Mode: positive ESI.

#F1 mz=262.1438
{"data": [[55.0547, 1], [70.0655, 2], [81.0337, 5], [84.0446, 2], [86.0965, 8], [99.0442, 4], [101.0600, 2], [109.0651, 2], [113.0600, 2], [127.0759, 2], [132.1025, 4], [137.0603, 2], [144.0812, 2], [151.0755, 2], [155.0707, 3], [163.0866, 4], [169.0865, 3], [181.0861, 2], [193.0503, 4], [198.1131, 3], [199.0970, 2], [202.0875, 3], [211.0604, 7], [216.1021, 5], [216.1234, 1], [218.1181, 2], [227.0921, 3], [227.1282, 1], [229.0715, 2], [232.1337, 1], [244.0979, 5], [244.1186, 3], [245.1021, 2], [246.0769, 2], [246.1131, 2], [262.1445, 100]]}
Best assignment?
C15H20NO3+; most likely C15H19NO3 as [M+H]+. No structure assigned. Confidence 0.78. Elutes at 1.0 min.
Peak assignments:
- m/z 55.0547 C4H7+
- m/z 70.0655 C4H8N+
- m/z 81.0337 C5H5O+
- m/z 84.0446 C4H6NO+
- m/z 86.0965 C5H12N+
- m/z 99.0442 C5H7O2+
- m/z 101.0600 C5H9O2+
- m/z 109.0651 C7H9O+
- m/z 113.0600 C6H9O2+
- m/z 127.0759 C7H11O2+
- m/z 132.1025 C6H14NO2+
- m/z 137.0603 C8H9O2+
- m/z 144.0812 C10H10N+
- m/z 151.0755 C9H11O2+
- m/z 155.0707 C8H11O3+
- m/z 169.0865 C9H13O3+ (loss of C6H7N)
- m/z 181.0861 C10H13O3+ (loss of C5H7N)
- m/z 198.1131 C10H16NO3+ (loss of C5H4)
- m/z 202.0875 C12H12NO2+ (loss of C3H8O)
- m/z 216.1021 C13H14NO2+ (loss of C2H6O)
- m/z 218.1181 C13H16NO2+ (loss of C2H4O)
- m/z 232.1337 C14H18NO2+ (loss of CH2O)
- m/z 246.1131 C14H16NO3+ (loss of CH4)
- m/z 262.1445 C15H20NO3+ precursor

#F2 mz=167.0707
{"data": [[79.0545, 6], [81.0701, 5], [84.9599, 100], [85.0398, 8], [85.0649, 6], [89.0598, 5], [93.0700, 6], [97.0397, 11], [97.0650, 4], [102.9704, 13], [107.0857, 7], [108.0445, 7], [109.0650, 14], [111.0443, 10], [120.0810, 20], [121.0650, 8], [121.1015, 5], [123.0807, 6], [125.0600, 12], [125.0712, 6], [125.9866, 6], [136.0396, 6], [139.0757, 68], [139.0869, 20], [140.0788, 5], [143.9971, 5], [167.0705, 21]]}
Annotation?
Losses from the precursor: CO to 139.0757, C2H2O to 125.0600. Low-mass fragments fit 125.0712 C6H9N2O+, 125.0600 C7H9O2+, 123.0807 C8H11O+, 121.0650 C8H9O+, 111.0443 C6H7O2+, 109.0650 C7H9O+, 108.0445 C6H6NO+, 107.0857 C8H11+, 97.0397 C4H5N2O+, 93.0700 C7H9+, 85.0649 C5H9O+, 81.0701 C6H9+, 79.0545 C6H7+. No formula scored well. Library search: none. Elutes at 1.0 min.

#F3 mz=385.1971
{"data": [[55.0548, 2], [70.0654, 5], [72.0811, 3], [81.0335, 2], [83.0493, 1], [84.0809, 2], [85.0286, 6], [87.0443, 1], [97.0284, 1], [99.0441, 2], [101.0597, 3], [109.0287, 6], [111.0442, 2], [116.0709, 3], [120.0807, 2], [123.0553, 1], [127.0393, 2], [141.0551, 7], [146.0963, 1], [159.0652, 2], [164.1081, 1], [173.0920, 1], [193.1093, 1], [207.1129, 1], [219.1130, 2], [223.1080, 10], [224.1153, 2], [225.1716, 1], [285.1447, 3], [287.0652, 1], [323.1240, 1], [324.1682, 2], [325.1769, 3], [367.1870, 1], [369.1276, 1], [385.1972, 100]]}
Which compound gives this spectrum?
Tentative composition C18H29N2O7+. Confidence 0.65. Elutes at 1.0 min.
Peak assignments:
- m/z 55.0548 C4H7+
- m/z 70.0654 C4H8N+
- m/z 72.0811 C4H10N+
- m/z 81.0335 C5H5O+
- m/z 83.0493 C5H7O+
- m/z 84.0809 C5H10N+
- m/z 85.0286 C4H5O2+
- m/z 87.0443 C4H7O2+
- m/z 97.0284 C5H5O2+
- m/z 99.0441 C5H7O2+
- m/z 101.0597 C5H9O2+
- m/z 109.0287 C6H5O2+
- m/z 111.0442 C6H7O2+
- m/z 116.0709 C5H10NO2+
- m/z 120.0807 C8H10N+
- m/z 123.0553 C6H7N2O+
- m/z 127.0393 C6H7O3+
- m/z 141.0551 C7H9O3+
- m/z 146.0963 C10H12N+
- m/z 159.0652 C7H11O4+
- m/z 164.1081 C10H14NO+
- m/z 173.0920 C7H13N2O3+
- m/z 207.1129 C11H15N2O2+
- m/z 219.1130 C12H15N2O2+
- m/z 223.1080 C11H15N2O3+
- m/z 224.1153 C11H16N2O3+•
- m/z 285.1447 C13H21N2O5+
- m/z 323.1240 C15H19N2O6+ (loss of C3H10O)
- m/z 324.1682 C16H24N2O5+•
- m/z 325.1769 C16H25N2O5+ (loss of C2H4O2)
- m/z 367.1870 C18H27N2O6+ (loss of H2O)
- m/z 385.1972 C18H29N2O7+ precursor

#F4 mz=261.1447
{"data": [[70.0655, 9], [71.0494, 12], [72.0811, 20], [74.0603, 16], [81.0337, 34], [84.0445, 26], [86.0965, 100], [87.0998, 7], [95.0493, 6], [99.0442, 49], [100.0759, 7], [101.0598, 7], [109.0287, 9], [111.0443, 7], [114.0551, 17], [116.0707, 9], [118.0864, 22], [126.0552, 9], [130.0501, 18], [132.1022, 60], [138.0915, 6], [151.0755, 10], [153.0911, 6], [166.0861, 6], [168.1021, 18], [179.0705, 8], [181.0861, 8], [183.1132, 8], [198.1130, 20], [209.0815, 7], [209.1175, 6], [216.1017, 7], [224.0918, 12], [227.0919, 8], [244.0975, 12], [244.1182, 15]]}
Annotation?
Tentatively gamma-Glutamylleucine, CC(C)CC(NC(=O)CCC(N)C(=O)O)C(=O)O or a related isomer (C11H20N2O5, [M+H]+). Class: Carboxylic acids and derivatives. Confidence 0.54. Elutes at 1.1 min.
Chance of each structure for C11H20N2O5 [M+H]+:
- gamma-Glutamylleucine, CC(C)CC(NC(=O)CCC(N)C(=O)O)C(=O)O 0.27
- gamma-Glu-Ile, CCC(C)C(NC(=O)CCC(N)C(=O)O)C(=O)O 0.16
- other 0.57
Peak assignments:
- m/z 70.0655 C4H8N+
- m/z 71.0494 C4H7O+
- m/z 72.0811 C4H10N+
- m/z 74.0603 C3H8NO+
- m/z 81.0337 C5H5O+
- m/z 84.0445 C4H6NO+
- m/z 86.0965 C5H12N+
- m/z 95.0493 C6H7O+
- m/z 99.0442 C5H7O2+
- m/z 100.0759 C5H10NO+
- m/z 101.0598 C5H9O2+
- m/z 109.0287 C6H5O2+
- m/z 111.0443 C6H7O2+
- m/z 114.0551 C5H8NO2+
- m/z 116.0707 C5H10NO2+
- m/z 118.0864 C5H12NO2+
- m/z 126.0552 C6H8NO2+
- m/z 130.0501 C5H8NO3+
- m/z 132.1022 C6H14NO2+
- m/z 138.0915 C8H12NO+
- m/z 151.0755 C9H11O2+
- m/z 153.0911 C9H13O2+
- m/z 166.0861 C9H12NO2+ (loss of C2H9NO3)
- m/z 168.1021 C9H14NO2+ (loss of C2H7NO3)
- m/z 179.0705 C10H11O3+ (loss of CH10N2O2)
- m/z 181.0861 C10H13O3+ (loss of CH8N2O2)
- m/z 183.1132 C9H15N2O2+ (loss of C2H6O3)
- m/z 198.1130 C10H16NO3+ (loss of CH5NO2)
- m/z 244.1182 C11H18NO5+ (loss of NH3)

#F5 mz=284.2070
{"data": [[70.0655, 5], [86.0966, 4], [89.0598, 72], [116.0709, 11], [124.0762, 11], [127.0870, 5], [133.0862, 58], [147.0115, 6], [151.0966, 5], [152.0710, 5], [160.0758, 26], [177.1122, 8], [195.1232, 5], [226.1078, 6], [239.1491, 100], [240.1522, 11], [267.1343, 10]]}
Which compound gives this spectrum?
[M+NH4]+ of C12H26O6; best candidate, uncertain: 3,6,9,12,15-Pentaoxaheptadecan-1-ol, CCOCCOCCOCCOCCOCCO. Confidence 0.51. Elutes at 1.0 min.
Chance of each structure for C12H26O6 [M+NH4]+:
- 3,6,9,12,15-Pentaoxaheptadecan-1-ol, CCOCCOCCOCCOCCOCCO 0.51
- other 0.49
Peak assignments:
- m/z 89.0598 C4H9O2+
- m/z 133.0862 C6H13O3+
- m/z 151.0966 C6H15O4+
- m/z 195.1232 C8H19O5+ (loss of C4H11NO)
- m/z 239.1491 C10H23O6+ (loss of C2H7N)

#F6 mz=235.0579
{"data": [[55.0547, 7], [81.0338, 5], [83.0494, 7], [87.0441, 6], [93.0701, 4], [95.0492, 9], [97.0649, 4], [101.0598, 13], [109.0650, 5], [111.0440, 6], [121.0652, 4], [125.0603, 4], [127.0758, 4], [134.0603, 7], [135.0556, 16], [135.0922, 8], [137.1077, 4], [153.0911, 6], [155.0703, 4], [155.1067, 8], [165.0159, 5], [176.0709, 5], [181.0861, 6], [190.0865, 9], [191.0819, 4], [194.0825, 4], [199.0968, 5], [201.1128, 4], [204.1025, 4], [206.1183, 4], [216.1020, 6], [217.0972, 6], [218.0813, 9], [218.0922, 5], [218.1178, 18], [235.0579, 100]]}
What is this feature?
Tentative composition C10H12NaO5+. This scan alone may not settle the call. Elutes at 1.0 min.

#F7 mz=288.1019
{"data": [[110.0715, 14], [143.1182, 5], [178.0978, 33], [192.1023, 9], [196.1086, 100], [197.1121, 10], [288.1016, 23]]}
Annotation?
Low-mass fragments fit 110.0715 C5H8N3+. Candidate ion formulas, none certain: C11H18N3O4S+ (82% of fragment height). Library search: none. Elutes at 1.0 min.

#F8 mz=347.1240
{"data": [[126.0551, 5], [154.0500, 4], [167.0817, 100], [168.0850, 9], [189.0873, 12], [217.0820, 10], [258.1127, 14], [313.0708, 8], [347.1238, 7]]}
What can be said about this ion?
C17H19N2O6+; most likely C17H18N2O6 as [M+H]+. No structure assigned. Confidence 0.75. Elutes at 1.0 min.
Peak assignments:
- m/z 126.0551 C6H8NO2+
- m/z 154.0500 C7H8NO3+
- m/z 167.0817 C8H11N2O2+
- m/z 189.0873 C7H13N2O4+
- m/z 217.0820 C8H13N2O5+
- m/z 258.1127 C15H16NO3+ (loss of C2H3NO3)
- m/z 347.1238 C17H19N2O6+ precursor

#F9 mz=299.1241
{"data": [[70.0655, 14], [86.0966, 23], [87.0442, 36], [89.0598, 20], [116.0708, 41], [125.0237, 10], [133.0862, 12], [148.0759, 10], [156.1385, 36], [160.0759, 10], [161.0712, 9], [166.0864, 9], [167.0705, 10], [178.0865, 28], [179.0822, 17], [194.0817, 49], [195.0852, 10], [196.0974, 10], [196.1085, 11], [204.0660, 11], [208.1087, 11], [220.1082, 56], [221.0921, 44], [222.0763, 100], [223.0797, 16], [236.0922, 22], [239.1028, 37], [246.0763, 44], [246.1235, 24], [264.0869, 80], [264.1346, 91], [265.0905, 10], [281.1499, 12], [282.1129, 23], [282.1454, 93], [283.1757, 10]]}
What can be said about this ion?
Tentative composition C13H19N2O6+. Confidence 0.77. Elutes at 1.0 min.
Chance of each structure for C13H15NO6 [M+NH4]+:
- O=C(O)CCc1cc(O)c2n(c1=O)C(C(=O)O)CCC2 0.10
- other 0.90
Peak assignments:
- m/z 70.0655 C4H8N+
- m/z 86.0966 C5H12N+
- m/z 87.0442 C4H7O2+
- m/z 89.0598 C4H9O2+
- m/z 116.0708 C5H10NO2+
- m/z 125.0237 C6H5O3+
- m/z 133.0862 C6H13O3+
- m/z 148.0759 C9H10NO+
- m/z 160.0759 C10H10NO+
- m/z 161.0712 C9H9N2O+
- m/z 166.0864 C9H12NO2+
- m/z 167.0705 C9H11O3+
- m/z 178.0865 C10H12NO2+
- m/z 179.0822 C9H11N2O2+
- m/z 194.0817 C10H12NO3+
- m/z 196.0974 C10H14NO3+
- m/z 204.0660 C11H10NO3+ (loss of C2H9NO3)
- m/z 221.0921 C11H13N2O3+ (loss of C2H6O3)
- m/z 222.0763 C11H12NO4+ (loss of C2H7NO2)
- m/z 236.0922 C12H14NO4+ (loss of CH5NO2)
- m/z 239.1028 C11H15N2O4+ (loss of C2H4O2)
- m/z 246.0763 C13H12NO4+ (loss of 2 H2O + NH3)
- m/z 264.0869 C13H14NO5+ (loss of H2O + NH3)

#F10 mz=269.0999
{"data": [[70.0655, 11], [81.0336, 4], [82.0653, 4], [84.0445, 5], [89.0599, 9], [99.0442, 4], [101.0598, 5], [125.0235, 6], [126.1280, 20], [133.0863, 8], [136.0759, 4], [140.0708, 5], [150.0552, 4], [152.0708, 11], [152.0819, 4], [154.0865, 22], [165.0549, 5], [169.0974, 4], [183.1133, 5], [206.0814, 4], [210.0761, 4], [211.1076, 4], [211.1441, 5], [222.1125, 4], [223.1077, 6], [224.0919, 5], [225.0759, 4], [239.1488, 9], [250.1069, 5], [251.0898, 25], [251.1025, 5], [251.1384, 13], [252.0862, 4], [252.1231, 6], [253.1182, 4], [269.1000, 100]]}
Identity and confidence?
Losses from the precursor: H2O to 251.0898. Low-mass fragments fit 152.0819 C7H10N3O+, 152.0708 C8H10NO2+, 140.0708 C7H10NO2+, 136.0759 C8H10NO+, 133.0863 C6H13O3+, 101.0598 C5H9O2+, 99.0442 C5H7O2+, 89.0599 C4H9O2+, 84.0445 C4H6NO+, 82.0653 C5H8N+, 81.0336 C5H5O+, 70.0655 C4H8N+. No formula scored well. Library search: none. Elutes at 1.0 min.

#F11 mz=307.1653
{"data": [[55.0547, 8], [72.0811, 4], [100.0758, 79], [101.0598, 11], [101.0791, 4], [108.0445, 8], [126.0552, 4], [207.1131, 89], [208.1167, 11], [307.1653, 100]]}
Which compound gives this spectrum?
Tentative composition C16H23N2O4+. Another ion of the same compound would help confirm this. Confidence 0.74. Elutes at 1.0 min.
Peak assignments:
- m/z 55.0547 C4H7+
- m/z 72.0811 C4H10N+
- m/z 100.0758 C5H10NO+
- m/z 101.0598 C5H9O2+
- m/z 108.0445 C6H6NO+
- m/z 126.0552 C6H8NO2+
- m/z 207.1131 C11H15N2O2+
- m/z 307.1653 C16H23N2O4+ precursor

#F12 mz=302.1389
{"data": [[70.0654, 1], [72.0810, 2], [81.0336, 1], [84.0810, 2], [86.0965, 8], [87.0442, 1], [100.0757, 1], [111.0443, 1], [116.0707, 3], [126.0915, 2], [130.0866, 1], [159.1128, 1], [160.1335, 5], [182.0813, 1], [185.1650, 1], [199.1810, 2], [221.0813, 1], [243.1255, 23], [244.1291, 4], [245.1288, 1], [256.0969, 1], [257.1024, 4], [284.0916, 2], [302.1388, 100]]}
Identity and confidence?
C17H20NO4+; most likely C17H19NO4 as [M+H]+. No structure assigned. This scan alone may not settle the call. Confidence 0.78. Elutes at 1.0 min.
Chance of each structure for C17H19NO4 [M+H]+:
- Fenoxycarb, CCOC(=O)NCCOc1ccc(Oc2ccccc2)cc1 0.25
- other 0.75
Peak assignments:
- m/z 70.0654 C4H8N+
- m/z 72.0810 C4H10N+
- m/z 81.0336 C5H5O+
- m/z 84.0810 C5H10N+
- m/z 86.0965 C5H12N+
- m/z 87.0442 C4H7O2+
- m/z 100.0757 C5H10NO+
- m/z 111.0443 C6H7O2+
- m/z 116.0707 C5H10NO2+
- m/z 126.0915 C7H12NO+
- m/z 130.0866 C6H12NO2+
- m/z 182.0813 C9H12NO3+
- m/z 221.0813 C12H13O4+ (loss of C5H7N)
- m/z 243.1255 C15H17NO2+•
- m/z 256.0969 C15H14NO3+ (loss of C2H6O)
- m/z 302.1388 C17H20NO4+ precursor

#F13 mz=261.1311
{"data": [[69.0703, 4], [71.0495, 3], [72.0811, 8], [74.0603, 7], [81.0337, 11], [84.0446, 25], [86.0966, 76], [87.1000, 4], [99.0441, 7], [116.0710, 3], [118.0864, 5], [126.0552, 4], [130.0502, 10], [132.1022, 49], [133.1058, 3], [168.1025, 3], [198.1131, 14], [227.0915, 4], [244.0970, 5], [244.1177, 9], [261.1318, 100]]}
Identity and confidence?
Low-mass fragments fit 132.1022 C6H14NO2+, 126.0552 C6H8NO2+, 118.0864 C5H12NO2+, 86.0966 C5H12N+, 84.0446 C4H6NO+, 81.0337 C5H5O+, 74.0603 C3H8NO+, 72.0811 C4H10N+. No formula scored well. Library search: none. Elutes at 1.0 min.

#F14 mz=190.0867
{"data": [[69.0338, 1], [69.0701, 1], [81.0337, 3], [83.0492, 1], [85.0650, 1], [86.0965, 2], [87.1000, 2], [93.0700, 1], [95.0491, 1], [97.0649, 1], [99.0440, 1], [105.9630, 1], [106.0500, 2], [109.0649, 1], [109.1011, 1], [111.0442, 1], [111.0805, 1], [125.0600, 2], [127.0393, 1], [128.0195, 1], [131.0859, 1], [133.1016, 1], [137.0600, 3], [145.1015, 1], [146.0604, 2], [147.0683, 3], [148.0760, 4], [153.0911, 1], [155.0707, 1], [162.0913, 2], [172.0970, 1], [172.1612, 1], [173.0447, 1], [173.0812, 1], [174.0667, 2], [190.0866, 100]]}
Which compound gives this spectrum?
C11H12NO2+; most likely C11H11NO2 as [M+H]+. No structure assigned. Confidence 0.85. Elutes at 1.1 min.
Peak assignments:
- m/z 69.0338 C4H5O+
- m/z 69.0701 C5H9+
- m/z 81.0337 C5H5O+
- m/z 83.0492 C5H7O+
- m/z 85.0650 C5H9O+
- m/z 93.0700 C7H9+ (loss of C4H3NO2)
- m/z 95.0491 C6H7O+ (loss of C5H5NO)
- m/z 97.0649 C6H9O+ (loss of C5H3NO)
- m/z 99.0440 C5H7O2+ (loss of C6H5N)
- m/z 109.0649 C7H9O+ (loss of C4H3NO)
- m/z 111.0442 C6H7O2+ (loss of C5H5N)
- m/z 125.0600 C7H9O2+ (loss of C4H3N)
- m/z 131.0859 C10H11+ (loss of CHNO2)
- m/z 137.0600 C8H9O2+ (loss of C3H3N)
- m/z 146.0604 C9H8NO+ (loss of C2H4O)
- m/z 147.0683 C9H9NO+•
- m/z 148.0760 C9H10NO+ (loss of C2H2O)
- m/z 162.0913 C10H12NO+ (loss of CO)
- m/z 190.0866 C11H12NO2+ precursor

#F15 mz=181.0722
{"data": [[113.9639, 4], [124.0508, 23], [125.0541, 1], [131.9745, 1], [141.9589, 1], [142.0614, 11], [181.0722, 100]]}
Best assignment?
Likely Theophylline, Cn1c(=O)c2[nH]cnc2n(C)c1=O (C7H8N4O2, [M+H]+). Confidence 0.81. Elutes at 1.1 min.
Chance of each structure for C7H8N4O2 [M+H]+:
- Theophylline, Cn1c(=O)c2[nH]cnc2n(C)c1=O 0.81
- Paraxanthine, Cn1c(O)nc2ncn(C)c2c1=O 0.07
- other 0.12
Peak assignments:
- m/z 124.0508 C5H6N3O+ (loss of C2H3NO)
- m/z 142.0614 C5H8N3O2+ (loss of C2HN)
- m/z 181.0722 C7H9N4O2+ precursor

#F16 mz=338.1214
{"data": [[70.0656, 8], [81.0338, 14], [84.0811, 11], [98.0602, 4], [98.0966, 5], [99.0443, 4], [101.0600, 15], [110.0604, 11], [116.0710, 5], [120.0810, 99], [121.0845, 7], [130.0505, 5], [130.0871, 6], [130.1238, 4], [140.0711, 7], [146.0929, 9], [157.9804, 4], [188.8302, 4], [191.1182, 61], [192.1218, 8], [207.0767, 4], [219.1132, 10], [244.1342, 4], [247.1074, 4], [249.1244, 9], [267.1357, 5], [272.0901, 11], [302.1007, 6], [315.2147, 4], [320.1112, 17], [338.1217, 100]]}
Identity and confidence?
Tentative composition C14H21NNaO7+. This scan alone may not settle the call. Confidence 0.71. Elutes at 1.0 min.
Peak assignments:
- m/z 70.0656 C4H8N+
- m/z 81.0338 C5H5O+
- m/z 84.0811 C5H10N+
- m/z 98.0602 C5H8NO+
- m/z 98.0966 C6H12N+
- m/z 99.0443 C5H7O2+
- m/z 101.0600 C5H9O2+
- m/z 110.0604 C6H8NO+
- m/z 116.0710 C5H10NO2+
- m/z 120.0810 C8H10N+
- m/z 130.0505 C5H8NO3+
- m/z 130.0871 C6H12NO2+
- m/z 130.1238 C7H16NO+
- m/z 140.0711 C7H10NO2+
- m/z 320.1112 C14H19NNaO6+ (loss of H2O)
- m/z 338.1217 C14H21NNaO7+ precursor

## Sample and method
Organism: Homo sapiens
Acquired on: Q Exactive
Study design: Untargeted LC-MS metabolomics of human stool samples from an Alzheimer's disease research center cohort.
Material: stool
Project: U19 Stanford ADRC Samples
Keywords: metabolomics, stool samples
